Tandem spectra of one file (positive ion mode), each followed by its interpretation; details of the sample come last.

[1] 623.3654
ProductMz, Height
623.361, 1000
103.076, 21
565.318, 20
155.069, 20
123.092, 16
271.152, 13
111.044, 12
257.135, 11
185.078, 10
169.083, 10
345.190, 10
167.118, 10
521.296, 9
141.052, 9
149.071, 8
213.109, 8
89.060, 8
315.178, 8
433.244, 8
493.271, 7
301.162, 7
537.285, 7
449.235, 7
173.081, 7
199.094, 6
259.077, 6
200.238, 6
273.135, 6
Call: Ion formula probably C28H56NaO13+. tR 4.0 min.
Peak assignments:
  89.060 = C4H9O2+
  103.076 = C5H11O2+
  141.052 = C5H10NaO3+
  169.083 = C7H14NaO3+
  185.078 = C7H14NaO4+
  199.094 = C8H16NaO4+
  213.109 = C9H18NaO4+
  345.190 = C15H30NaO7+
  433.244 = C19H38NaO9+
  449.235 = C19H38NaO10+
  537.285 = C23H46NaO12+
  623.361 = precursor
Possible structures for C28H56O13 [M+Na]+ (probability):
  C=CCOCCOCCOCCOCCOCCOCCOCCOCCOCCOCCOCCOCCOC 0.18
  not listed 0.82

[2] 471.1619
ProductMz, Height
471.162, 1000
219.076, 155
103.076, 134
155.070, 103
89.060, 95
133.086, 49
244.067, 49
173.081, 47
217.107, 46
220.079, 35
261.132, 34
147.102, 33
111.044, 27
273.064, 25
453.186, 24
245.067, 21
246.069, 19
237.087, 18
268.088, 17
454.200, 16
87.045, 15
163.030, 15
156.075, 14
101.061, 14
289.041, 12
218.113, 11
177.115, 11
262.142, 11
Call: Ion formula probably C20H32KO10+. This ion alone may not settle the call. tR 4.0 min.
Peak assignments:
  87.045 = C4H7O2+
  89.060 = C4H9O2+
  101.061 = C5H9O2+
  103.076 = C5H11O2+
  111.044 = C6H7O2+
  147.102 = C7H15O3+
  177.115 = C8H17O4+
  217.107 = C10H17O5+
  245.067 = C10H13O7+
  261.132 = C12H21O6+
  273.064 = C11H13O8+
  471.162 = precursor

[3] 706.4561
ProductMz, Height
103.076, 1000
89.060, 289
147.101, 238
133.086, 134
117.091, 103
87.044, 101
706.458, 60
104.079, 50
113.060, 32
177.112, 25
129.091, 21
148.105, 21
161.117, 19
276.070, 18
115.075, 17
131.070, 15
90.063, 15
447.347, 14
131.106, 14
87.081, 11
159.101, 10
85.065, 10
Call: Ion formula probably C32H68NO15+. tR 4.0 min.
Peak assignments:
  87.044 = C4H7O2+
  89.060 = C4H9O2+
  103.076 = C5H11O2+
  117.091 = C6H13O2+
  147.101 = C7H15O3+
  706.458 = precursor
Possible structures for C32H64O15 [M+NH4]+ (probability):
  C=CCOCCOCCOCCOCCOCCOCCOCCOCCOCCOCCOCCOCCOCCOCCOC 0.30
  COCCOCCOCCOCCOCCOCCOCCOCCOCCOCCOCCOCCOCCOC1CCCCO1 (in silico) 0.03
  C=C(C)OCCOCCOCCOCCOCCOCCOCCOCCOCCOCCOCCOCCOCCOCCOC (in silico) 0.03
  not listed 0.64

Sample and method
Sample origin: Homo sapiens
Mass spectrometer: Q Exactive
Preparation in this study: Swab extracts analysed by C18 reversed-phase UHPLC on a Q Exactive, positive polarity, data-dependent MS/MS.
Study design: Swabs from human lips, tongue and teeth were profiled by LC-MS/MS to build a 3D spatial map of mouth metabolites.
Material: mouth swab
Method: C18 RP-UHPLC, Q Exactive, positive mode
Study: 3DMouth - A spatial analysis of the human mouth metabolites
